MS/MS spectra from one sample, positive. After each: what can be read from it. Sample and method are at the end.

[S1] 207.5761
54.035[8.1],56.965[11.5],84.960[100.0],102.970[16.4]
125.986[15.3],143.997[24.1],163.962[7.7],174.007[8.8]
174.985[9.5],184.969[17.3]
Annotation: Unknown. RT = 276 s

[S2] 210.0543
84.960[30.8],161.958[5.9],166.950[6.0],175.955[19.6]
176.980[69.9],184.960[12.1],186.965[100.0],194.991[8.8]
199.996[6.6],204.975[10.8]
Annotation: Reads as inorganic or metal-containing ion. RT = 284 s

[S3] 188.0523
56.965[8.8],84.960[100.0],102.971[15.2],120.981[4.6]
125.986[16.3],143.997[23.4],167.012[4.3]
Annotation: Probably not a sample metabolite as such: calcium adduct ion, CaC5H14N3S+. RT = 285 s

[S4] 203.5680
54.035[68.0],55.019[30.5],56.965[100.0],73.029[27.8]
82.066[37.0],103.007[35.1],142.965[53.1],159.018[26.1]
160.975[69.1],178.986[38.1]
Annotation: Unknown. RT = 304 s

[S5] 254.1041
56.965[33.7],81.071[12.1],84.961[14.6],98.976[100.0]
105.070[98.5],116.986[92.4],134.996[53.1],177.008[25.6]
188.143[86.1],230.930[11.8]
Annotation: Small ions: 105.070 C8H9+, 81.071 C6H9+. RT = 317 s

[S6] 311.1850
57.071[24.5] [C4H9+],111.044[14.8] [C6H7O2+],153.054[14.1] [C8H9O3+],181.122[7.6] [C11H17O2+]
191.107[11.8] [C12H15O2+],209.117[100.0] [C12H17O3+],237.112[75.4] [C13H17O4+],255.122[26.2] [C13H19O5+]
293.174[11.3] [C17H25O4+],311.184[9.7] [precursor]
Annotation: Likely formula C17H26O5 ([M+H]+, ion C17H27O5+). RT = 319 s

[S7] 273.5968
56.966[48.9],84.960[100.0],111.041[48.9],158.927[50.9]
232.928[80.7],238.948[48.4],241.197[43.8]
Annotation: Reads as inorganic or metal-containing ion. RT = 324 s

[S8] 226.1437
55.055[27.0] [C4H7+],73.065[100.0] [C4H9O+],80.014[12.7] [C4H2NO+],84.960[14.6]
98.024[32.2] [C4H4NO2+],101.096[43.4] [C6H13O+],184.941[14.0],193.946[51.8]
198.099[11.9],202.951[14.5]
Annotation: Tentative composition C12H20NO3+. RT = 341 s

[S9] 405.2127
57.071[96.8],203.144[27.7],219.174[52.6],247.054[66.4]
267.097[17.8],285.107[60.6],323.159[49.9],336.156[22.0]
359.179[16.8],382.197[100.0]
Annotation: Small ions: 57.071 C4H9+. RT = 363 s

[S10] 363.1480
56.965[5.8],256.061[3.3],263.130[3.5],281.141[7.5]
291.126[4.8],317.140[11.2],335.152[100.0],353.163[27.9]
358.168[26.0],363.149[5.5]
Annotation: Formula candidates: C19H24ClN2O3+ (61% of fragment height). RT = 363 s

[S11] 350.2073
55.055[14.2] [C4H7+],70.066[9.7] [C4H8N+],98.024[7.2] [C4H4NO2+],100.112[19.9] [C6H14N+]
112.112[38.3] [C7H14N+],276.134[9.8] [C14H18N3O3+],294.145[7.4] [C14H20N3O4+],304.165[16.2] [C16H22N3O3+]
322.175[14.3] [C16H24N3O4+],350.207[100.0] [precursor]
Annotation: Likely formula C18H27N3O4 ([M+H]+, ion C18H28N3O4+). RT = 373 s

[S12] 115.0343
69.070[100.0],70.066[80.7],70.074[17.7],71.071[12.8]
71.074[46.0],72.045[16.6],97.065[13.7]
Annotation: Unassigned. RT = 377 s

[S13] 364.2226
55.055[11.6] [C4H7+],70.066[10.9] [C4H8N+],98.024[7.6] [C4H4NO2+],114.128[18.2] [C7H16N+]
126.128[32.7] [C8H16N+],290.149[7.4] [C15H20N3O3+],308.160[7.8] [C15H22N3O4+],318.180[13.9] [C17H24N3O3+]
336.191[12.6] [C17H26N3O4+],364.222[100.0] [precursor]
Annotation: Likely formula C19H29N3O4 ([M+H]+, ion C19H30N3O4+). RT = 393 s

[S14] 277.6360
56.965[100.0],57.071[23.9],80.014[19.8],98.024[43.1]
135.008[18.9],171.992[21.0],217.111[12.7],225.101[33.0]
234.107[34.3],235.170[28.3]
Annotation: Small ions: 57.071 C4H9+. RT = 410 s

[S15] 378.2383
69.070[15.3] [C5H9+],70.066[10.7] [C4H8N+],98.024[7.0] [C4H4NO2+],128.143[16.2] [C8H18N+]
140.143[29.2] [C9H18N+],304.165[7.2] [C16H22N3O3+],322.176[8.1] [C16H24N3O4+],332.196[14.1] [C18H26N3O3+]
350.206[11.0],378.238[100.0] [precursor]
Annotation: Likely formula C20H31N3O4 ([M+H]+, ion C20H32N3O4+). RT = 415 s

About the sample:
MS platform: Q Exactive Plus
This injection: extract: methanol/dichloromethane/ethyl acetate/acetonitrile 1:1:1:1; method: C18 reverse phase, positive mode, Q Exactive Plus; setting: city: Rural Hall; state: NC; material: backyard soil
Dataset: Universtiy of Oklahoma USA soils 2019
MassIVE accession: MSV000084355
